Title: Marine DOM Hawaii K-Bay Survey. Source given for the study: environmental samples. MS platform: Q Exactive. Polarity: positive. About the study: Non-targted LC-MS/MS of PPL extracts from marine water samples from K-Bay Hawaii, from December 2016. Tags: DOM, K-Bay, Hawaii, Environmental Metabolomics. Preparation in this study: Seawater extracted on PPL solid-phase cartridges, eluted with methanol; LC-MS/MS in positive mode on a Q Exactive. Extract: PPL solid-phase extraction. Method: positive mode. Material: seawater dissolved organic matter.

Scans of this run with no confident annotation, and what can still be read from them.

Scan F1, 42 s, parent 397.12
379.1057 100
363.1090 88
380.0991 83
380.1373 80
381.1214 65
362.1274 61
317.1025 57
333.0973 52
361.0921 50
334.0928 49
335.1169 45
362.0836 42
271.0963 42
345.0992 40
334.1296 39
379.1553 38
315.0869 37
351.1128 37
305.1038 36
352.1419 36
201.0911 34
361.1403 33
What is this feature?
Reads as metal adduct ion.

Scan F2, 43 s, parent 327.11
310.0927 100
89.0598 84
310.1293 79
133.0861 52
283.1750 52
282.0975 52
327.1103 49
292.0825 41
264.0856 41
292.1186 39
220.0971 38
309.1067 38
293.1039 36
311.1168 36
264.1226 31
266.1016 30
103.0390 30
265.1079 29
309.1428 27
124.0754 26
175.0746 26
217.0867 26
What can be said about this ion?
Small ions: 103.0390 C4H7O3+, 89.0598 C4H9O2+. No confident formula. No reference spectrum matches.

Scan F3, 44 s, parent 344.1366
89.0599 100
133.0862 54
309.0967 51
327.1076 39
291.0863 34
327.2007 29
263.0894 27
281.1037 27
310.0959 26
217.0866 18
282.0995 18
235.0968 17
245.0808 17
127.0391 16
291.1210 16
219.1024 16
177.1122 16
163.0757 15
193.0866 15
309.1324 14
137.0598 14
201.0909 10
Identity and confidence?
Small ions: 133.0862 C6H13O3+, 89.0599 C4H9O2+. No confident formula. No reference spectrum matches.

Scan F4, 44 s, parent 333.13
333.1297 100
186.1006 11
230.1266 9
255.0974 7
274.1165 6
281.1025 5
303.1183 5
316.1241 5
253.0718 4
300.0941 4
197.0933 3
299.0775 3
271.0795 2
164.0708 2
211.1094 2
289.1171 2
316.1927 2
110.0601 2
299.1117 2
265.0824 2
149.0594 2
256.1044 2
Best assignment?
No confident formula. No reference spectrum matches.

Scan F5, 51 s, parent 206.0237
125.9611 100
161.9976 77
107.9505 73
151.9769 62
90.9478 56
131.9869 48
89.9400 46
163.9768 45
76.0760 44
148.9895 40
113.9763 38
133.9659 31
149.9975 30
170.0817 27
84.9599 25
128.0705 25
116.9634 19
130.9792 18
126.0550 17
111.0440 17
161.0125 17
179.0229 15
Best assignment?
No confident formula. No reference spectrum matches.

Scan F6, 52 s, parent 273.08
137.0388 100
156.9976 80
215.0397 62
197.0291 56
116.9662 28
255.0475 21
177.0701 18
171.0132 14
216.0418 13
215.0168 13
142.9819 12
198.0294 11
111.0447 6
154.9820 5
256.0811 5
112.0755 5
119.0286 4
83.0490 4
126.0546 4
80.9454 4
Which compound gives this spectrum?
Small ions: 111.0447 C6H7O2+. No confident formula. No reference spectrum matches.

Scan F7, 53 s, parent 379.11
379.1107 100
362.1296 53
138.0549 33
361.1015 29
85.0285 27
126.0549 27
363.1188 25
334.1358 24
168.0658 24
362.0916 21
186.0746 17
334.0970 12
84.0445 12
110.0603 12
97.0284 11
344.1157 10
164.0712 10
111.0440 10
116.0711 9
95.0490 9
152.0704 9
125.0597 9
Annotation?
Small ions: 116.0711 C5H10NO2+, 85.0285 C4H5O2+, 84.0445 C4H6NO+. No confident formula. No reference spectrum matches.

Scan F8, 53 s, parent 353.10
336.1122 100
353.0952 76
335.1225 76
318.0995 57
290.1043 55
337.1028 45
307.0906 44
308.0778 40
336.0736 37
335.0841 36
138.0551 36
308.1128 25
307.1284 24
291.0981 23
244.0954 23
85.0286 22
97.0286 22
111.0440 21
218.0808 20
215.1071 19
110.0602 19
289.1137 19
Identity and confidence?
Small ions: 85.0286 C4H5O2+. No confident formula. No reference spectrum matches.

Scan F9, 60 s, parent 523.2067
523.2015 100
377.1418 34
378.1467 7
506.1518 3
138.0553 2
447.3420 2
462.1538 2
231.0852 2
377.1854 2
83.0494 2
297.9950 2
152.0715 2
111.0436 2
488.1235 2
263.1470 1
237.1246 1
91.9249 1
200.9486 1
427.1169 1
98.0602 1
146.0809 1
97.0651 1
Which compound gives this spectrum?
Small ions: 138.0553 C7H8NO2+, 83.0494 C5H7O+. No confident formula. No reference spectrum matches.

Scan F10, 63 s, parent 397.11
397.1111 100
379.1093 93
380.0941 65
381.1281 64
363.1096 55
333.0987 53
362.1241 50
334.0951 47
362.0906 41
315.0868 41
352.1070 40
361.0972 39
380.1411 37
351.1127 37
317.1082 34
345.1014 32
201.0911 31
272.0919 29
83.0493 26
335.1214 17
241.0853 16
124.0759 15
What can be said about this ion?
Reads as metal adduct ion.

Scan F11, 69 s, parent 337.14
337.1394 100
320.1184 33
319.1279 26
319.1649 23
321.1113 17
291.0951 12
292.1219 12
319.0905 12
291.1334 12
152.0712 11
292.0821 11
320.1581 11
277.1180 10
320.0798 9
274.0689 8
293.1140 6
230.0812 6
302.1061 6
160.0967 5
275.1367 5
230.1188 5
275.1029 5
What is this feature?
Small ions: 152.0712 C8H10NO2+. No confident formula. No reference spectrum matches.

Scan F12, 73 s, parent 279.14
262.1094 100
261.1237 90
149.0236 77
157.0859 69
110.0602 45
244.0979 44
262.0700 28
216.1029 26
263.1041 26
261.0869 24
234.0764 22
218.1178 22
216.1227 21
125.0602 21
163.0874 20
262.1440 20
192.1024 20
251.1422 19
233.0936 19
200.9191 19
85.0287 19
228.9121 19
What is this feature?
Small ions: 125.0602 C7H9O2+, 85.0287 C4H5O2+. No confident formula. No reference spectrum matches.

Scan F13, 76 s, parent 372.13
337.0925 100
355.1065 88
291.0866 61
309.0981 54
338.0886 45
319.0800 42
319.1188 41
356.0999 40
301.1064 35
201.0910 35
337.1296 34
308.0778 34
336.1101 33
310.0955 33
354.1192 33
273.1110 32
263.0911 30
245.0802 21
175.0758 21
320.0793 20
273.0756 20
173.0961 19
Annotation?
No confident formula. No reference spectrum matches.

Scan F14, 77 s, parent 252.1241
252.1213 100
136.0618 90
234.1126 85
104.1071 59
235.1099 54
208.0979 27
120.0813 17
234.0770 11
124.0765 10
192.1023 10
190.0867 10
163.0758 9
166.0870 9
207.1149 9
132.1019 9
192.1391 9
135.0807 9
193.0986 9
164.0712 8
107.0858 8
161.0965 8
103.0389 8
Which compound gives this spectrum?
Small ions: 124.0765 C7H10NO+, 120.0813 C8H10N+, 107.0858 C8H11+, 104.1071 C5H14NO+, 103.0389 C4H7O3+. No confident formula. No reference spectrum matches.

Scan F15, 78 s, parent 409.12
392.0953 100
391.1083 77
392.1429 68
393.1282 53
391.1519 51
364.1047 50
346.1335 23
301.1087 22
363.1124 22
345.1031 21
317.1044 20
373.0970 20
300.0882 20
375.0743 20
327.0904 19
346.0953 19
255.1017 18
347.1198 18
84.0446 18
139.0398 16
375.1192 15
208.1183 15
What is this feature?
Small ions: 139.0398 C7H7O3+, 84.0446 C4H6NO+. No confident formula. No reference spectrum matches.

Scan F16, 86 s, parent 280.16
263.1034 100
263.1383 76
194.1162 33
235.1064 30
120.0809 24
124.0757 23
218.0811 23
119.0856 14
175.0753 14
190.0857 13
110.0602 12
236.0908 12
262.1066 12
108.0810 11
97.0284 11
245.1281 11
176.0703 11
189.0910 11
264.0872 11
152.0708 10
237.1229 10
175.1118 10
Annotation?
No confident formula. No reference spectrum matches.

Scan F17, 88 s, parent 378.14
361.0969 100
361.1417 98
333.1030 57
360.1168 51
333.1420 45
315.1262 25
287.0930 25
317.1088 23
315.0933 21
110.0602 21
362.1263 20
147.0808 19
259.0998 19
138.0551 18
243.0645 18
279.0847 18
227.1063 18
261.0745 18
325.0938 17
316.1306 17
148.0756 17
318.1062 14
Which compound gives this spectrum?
No confident formula. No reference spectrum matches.

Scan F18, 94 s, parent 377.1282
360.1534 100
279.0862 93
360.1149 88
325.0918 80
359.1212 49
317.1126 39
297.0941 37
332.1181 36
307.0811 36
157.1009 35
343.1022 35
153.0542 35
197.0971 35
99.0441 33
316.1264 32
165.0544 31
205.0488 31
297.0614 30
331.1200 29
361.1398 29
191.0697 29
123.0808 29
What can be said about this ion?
Small ions: 157.1009 C12H13+, 123.0808 C8H11O+. No confident formula. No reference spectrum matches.

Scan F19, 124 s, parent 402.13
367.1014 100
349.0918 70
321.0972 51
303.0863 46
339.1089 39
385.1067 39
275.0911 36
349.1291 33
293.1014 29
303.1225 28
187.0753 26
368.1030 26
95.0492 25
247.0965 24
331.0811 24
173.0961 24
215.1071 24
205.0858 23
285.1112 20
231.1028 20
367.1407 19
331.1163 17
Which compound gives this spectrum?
Reads as metal adduct ion.

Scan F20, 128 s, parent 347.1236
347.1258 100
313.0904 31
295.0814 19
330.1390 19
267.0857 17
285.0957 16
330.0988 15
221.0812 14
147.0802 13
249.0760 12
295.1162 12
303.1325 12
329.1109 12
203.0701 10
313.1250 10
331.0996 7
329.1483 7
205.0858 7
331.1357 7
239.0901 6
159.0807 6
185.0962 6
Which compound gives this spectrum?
No confident formula. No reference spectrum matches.

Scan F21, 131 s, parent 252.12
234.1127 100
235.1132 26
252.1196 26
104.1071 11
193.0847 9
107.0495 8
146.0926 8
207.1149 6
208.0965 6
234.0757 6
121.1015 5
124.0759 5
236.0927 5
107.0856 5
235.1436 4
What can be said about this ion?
Small ions: 121.1015 C9H13+, 104.1071 C5H14NO+. No confident formula. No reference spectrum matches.

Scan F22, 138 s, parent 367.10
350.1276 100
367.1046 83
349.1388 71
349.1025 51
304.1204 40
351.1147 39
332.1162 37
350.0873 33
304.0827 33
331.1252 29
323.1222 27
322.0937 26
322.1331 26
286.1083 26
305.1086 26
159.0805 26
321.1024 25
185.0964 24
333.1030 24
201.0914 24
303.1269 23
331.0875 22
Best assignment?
No confident formula. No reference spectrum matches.
